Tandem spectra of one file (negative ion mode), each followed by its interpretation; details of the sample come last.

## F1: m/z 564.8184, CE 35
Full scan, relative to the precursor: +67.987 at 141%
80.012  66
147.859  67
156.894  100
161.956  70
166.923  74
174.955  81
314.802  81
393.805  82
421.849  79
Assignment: Reads as inorganic or metal-containing ion. Observed at 14.4 min.

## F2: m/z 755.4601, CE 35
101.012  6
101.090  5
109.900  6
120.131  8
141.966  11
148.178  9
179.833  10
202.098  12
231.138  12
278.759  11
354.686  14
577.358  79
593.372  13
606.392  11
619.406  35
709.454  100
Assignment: Mass differences fit CH2O2 to 709.454. Formula candidates: C46H63N2O7- (score 0.11, explains 63%); C39H68N2O10P- (score 0.10, explains 68%). The spectrum may be mixed. Observed at 10.8 min.

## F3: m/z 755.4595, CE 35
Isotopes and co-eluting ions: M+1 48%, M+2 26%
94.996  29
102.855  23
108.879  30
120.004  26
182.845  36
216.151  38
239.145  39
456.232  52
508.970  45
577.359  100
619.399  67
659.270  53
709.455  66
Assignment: Mass differences fit CH2O2 to 709.455. Formula candidates: C40H67O13- (score 0.44, explains 59%). Observed at 12.1 min.

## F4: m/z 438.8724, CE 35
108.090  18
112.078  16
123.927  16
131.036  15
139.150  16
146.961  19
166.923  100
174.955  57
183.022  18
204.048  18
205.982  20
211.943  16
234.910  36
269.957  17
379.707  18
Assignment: Reads as inorganic or metal-containing ion. The spectrum may be mixed. Observed at 14.2 min.

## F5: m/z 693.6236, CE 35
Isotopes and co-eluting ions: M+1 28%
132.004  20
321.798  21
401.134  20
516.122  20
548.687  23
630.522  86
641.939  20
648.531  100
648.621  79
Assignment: Composition C43H82NO5-; not identified further. What was isolated is the M+1 isotope of that ion. Observed at 9.7 min.

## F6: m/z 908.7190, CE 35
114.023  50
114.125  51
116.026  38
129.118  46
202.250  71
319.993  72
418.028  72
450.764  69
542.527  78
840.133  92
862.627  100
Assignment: Ion formula probably C51H99NNaO10-. Another ion of the same compound would help confirm this. Much of the strong signal is not assigned to this ion. Observed at 10.6 min.

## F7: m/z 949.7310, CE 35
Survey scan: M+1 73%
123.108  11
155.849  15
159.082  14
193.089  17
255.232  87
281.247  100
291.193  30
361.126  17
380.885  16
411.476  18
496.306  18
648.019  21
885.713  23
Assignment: Ion formula probably C56H101O11-. Observed at 9.8 min.
Peak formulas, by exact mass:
- m/z 885.713 C55H97O8- loss of CH2O2 + H2O
- m/z 361.126 C19H21O7-
- m/z 291.193 C18H27O3-
- m/z 281.247 C18H33O2-
- m/z 255.232 C16H31O2-
- m/z 159.082 C11H11O-

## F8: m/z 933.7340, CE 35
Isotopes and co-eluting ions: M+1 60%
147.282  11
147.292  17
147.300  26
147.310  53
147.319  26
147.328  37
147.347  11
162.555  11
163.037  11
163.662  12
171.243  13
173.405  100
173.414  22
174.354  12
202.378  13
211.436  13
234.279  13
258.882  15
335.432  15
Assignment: Ion formula probably C56H101O10-. This scan alone may not settle the call. Much of the strong signal is not assigned to this ion. Observed at 10.6 min.

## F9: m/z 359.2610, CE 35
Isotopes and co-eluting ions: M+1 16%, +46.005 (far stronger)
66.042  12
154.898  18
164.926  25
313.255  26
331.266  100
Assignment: Mass differences fit CO to 331.266, CH2O2 to 313.255. Formula candidates: C23H35O3- (score 0.36, explains 54%). Observed at 11.9 min.

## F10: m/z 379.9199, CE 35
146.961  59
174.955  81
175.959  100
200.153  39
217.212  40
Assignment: Reads as inorganic or metal-containing ion. The spectrum may be mixed. Observed at 12.9 min.

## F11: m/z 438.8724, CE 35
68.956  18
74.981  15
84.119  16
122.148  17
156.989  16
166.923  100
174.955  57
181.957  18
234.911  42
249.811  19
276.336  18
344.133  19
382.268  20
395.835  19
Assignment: Reads as inorganic or metal-containing ion. The spectrum may be mixed. Observed at 13.4 min.

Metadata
Source: Homo sapiens
Acquired on: Obitrap ID-X Tribrid
Method: HILIC, negative ESI, metabolomics
Decomposition stage: Fresh
Time: 2-10 days (fresh, pre-placement)
Clinical group: deceased body donor
Material: tibial bone
Title: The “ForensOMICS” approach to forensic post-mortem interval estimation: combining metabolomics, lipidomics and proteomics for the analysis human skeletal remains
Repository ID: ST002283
